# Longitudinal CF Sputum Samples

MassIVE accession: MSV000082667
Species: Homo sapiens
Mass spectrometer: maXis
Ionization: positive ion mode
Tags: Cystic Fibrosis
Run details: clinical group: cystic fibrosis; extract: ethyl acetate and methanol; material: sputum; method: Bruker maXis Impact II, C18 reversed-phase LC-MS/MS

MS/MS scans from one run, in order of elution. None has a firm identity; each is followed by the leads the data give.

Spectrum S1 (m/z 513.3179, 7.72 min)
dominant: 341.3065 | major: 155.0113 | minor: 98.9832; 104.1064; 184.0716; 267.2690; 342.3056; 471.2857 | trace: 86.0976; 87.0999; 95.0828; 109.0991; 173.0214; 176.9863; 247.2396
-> The ion is C24H50O9P+. A better scan would help confirm this.

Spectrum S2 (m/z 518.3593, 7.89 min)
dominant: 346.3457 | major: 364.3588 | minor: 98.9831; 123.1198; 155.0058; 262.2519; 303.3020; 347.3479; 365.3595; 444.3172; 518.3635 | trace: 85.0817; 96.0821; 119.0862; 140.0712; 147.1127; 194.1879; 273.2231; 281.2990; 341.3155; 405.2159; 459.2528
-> A weak lead: LPE O-22:3, C27H52NO6P, [M+H]+. A better scan would help confirm this.
Annotated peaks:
98.9831 H4O4P+
262.2519 C18H32N+
303.3020 C22H39+
346.3457 C24H44N+
518.3635 C27H53NO6P+ (precursor)

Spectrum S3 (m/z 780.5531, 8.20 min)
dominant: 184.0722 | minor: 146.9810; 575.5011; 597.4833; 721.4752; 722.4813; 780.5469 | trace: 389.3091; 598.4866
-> Tentative composition C42H80NNaO8P+. Class: Glycerophospholipids.
Annotated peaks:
146.9810 C2H5NaO4P+
575.5011 C37H67O4+
721.4752 C39H71NaO8P+
780.5469 C42H80NNaO8P+ (precursor)

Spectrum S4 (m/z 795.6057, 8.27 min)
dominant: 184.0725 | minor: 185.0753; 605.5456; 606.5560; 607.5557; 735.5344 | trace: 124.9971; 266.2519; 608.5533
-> A weak lead: PC O-38:5, C46H84NO7P, [M+H]+. The selected precursor is its M+1 isotope peak.

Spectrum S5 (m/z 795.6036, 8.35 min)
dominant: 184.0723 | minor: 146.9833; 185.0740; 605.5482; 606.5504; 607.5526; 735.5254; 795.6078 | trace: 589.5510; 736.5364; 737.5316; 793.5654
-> A weak lead: PC O-38:5, C46H84NO7P, [M+H]+. The selected precursor is its M+1 isotope peak.

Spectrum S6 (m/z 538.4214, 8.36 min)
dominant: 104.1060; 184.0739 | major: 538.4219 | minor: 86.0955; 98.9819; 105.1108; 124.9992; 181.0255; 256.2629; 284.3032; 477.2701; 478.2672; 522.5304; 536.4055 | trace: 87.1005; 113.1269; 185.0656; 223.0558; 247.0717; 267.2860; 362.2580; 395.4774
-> A weak lead: LPC O-20:0, C28H60NO6P, [M+H]+.
Annotated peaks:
86.0955 C5H12N+
104.1060 C5H14NO+
124.9992 C2H6O4P+
181.0255 C5H10O5P+
256.2629 C16H34NO+
538.4219 C28H61NO6P+ (precursor)

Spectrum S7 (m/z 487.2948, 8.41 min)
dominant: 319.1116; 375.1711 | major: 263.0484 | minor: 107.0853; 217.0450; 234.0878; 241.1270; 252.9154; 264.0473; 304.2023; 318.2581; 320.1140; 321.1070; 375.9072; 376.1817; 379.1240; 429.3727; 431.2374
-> [M+H]+ of C29H43O4P; best candidate, uncertain: CC(C)(C)c1cc2c(c(C(C)(C)C)c1)OP(=O)(O)Oc1c(cc(C(C)(C)C)cc1C(C)(C)C)C2.

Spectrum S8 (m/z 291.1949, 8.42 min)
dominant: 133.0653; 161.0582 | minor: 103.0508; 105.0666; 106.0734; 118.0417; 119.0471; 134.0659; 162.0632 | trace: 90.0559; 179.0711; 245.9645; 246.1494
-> Tentative composition C18H27O3+. This spectrum alone may not be enough to confirm it.

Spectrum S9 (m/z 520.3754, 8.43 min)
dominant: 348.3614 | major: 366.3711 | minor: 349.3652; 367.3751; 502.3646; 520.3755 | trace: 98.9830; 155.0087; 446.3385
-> Probably LPE O-22:2, C27H54NO6P, as [M+H]+.
Annotated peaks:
155.0087 C3H8O5P+
348.3614 C24H46N+
366.3711 C24H48NO+
446.3385 C24H49NO4P+
502.3646 C27H53NO5P+
520.3755 C27H55NO6P+ (precursor)

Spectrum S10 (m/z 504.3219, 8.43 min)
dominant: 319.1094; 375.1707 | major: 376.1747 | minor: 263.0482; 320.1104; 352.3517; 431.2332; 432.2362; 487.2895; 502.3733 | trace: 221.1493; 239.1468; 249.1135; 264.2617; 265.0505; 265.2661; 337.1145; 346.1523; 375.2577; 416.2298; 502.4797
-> Tentative composition C29H47NO4P+. This ion alone may not settle the call.

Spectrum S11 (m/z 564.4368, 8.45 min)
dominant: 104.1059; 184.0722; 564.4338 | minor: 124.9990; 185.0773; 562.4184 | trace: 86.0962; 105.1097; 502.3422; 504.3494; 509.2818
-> A weak lead: LPC O-22:1, C30H62NO6P, [M+H]+.
Annotated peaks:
86.0962 C5H12N+
104.1059 C5H14NO+
124.9990 C2H6O4P+
564.4338 C30H63NO6P+ (precursor)

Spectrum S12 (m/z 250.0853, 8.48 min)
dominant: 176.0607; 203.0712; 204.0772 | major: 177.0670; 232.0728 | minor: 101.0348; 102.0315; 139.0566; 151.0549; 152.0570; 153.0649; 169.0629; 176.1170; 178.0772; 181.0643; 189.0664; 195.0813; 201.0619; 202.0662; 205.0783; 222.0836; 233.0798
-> Tentative composition C16H12NO2+. This spectrum alone may not be enough to confirm it.

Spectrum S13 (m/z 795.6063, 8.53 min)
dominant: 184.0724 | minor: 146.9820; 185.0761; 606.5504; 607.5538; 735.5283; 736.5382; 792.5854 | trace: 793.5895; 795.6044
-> A weak lead: PC O-38:5, C46H84NO7P, [M+H]+. The selected precursor is its M+1 isotope peak.

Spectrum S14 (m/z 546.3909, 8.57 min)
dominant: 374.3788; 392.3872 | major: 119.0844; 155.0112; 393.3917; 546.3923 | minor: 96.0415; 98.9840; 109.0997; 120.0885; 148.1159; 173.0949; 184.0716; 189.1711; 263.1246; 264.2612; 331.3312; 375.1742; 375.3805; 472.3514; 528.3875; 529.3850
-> Low-mass fragments fit 119.0844 C9H11+, 109.0997 C8H13+. Formula: undetermined. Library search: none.

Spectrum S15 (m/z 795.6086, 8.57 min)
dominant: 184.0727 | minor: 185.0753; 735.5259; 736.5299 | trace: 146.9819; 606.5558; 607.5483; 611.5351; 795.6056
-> A weak lead: PC O-38:5, C46H84NO7P, [M+H]+. The selected precursor is its M+1 isotope peak.

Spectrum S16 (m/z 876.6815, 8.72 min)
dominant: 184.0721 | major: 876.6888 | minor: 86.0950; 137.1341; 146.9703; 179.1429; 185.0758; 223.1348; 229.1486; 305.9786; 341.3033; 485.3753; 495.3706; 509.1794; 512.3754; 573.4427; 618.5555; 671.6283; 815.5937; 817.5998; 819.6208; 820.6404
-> Probably PC O-44:6, C52H94NO7P, as [M+H]+.
Annotated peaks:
86.0950 C5H12N+
179.1429 C12H19O+
341.3033 C21H41O3+
573.4427 C36H62O3P+
671.6283 C45H83O3+
819.6208 C49H88O7P+
876.6888 C52H95NO7P+ (precursor)

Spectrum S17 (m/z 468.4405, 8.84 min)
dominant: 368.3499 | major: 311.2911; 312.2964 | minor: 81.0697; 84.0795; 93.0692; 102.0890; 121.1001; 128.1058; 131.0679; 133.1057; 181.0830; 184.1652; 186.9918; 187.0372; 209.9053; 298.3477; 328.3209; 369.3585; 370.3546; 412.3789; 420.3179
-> Tentatively CCCCCCCCCCCCCCCCCC(=O)OCCN1C(C)(C)CC(O)CC1(C)C or a related isomer (C29H57NO3, [M+H]+). Class: Fatty Acyls. A better scan would help confirm this.
Annotated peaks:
81.0697 C6H9+
84.0795 C5H10N+
93.0692 C7H9+
121.1001 C9H13+
128.1058 C7H14NO+
311.2911 C20H39O2+
368.3499 C23H46NO2+
Ranked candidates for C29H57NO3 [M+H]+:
CCCCCCCCCCCCCCCCCC(=O)OCCN1C(C)(C)CC(O)CC1(C)C: 70%
something else: 30%

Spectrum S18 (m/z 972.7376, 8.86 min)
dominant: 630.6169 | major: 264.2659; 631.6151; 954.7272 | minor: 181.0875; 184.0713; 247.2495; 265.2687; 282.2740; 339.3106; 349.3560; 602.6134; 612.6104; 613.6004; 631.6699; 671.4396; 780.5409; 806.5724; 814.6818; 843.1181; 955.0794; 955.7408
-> A weak lead: PC 50:7, C58H102NO8P, [M+H]+.
Annotated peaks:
264.2659 C18H34N+
630.6169 C42H80NO2+
631.6151 C46H79+
631.6699 C44H87O+
671.4396 C40H64O6P+
814.6818 C51H93NO4P+
954.7272 C58H101NO7P+

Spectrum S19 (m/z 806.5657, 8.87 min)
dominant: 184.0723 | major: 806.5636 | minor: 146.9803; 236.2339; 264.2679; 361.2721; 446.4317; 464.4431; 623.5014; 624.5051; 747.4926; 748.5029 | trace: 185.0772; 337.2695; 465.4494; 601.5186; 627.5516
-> Ion C46H81NO8P+, likely [M+H]+ of C46H80NO8P; structure open. Class: Glycerophospholipids.
Annotated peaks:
264.2679 C18H34N+
361.2721 C23H37O3+
446.4317 C30H56NO+
464.4431 C30H58NO2+
623.5014 C41H67O4+
747.4926 C43H72O8P+
806.5636 C46H81NO8P+ (precursor)

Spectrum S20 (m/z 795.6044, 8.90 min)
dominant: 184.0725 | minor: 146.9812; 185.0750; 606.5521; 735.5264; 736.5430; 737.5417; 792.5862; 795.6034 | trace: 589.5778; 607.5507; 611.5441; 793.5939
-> A weak lead: PC O-38:5, C46H84NO7P, [M+H]+. The selected precursor is its M+1 isotope peak.

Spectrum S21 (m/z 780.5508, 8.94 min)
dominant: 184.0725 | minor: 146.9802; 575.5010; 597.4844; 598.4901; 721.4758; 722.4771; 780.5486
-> Tentative composition C42H80NNaO8P+. Class: Glycerophospholipids.
Annotated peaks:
146.9802 C2H5NaO4P+
575.5010 C37H67O4+
721.4758 C39H71NaO8P+
780.5486 C42H80NNaO8P+ (precursor)

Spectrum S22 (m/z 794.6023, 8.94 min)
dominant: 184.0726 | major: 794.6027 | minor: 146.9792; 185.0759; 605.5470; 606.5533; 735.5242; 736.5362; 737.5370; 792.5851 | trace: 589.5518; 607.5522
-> A weak lead: PC O-38:5, C46H84NO7P, [M+H]+. A better scan would help confirm this.
Annotated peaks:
605.5470 C39H73O4+
606.5533 C35H77NO4P+
735.5242 C43H76O7P+
794.6027 C46H85NO7P+ (precursor)
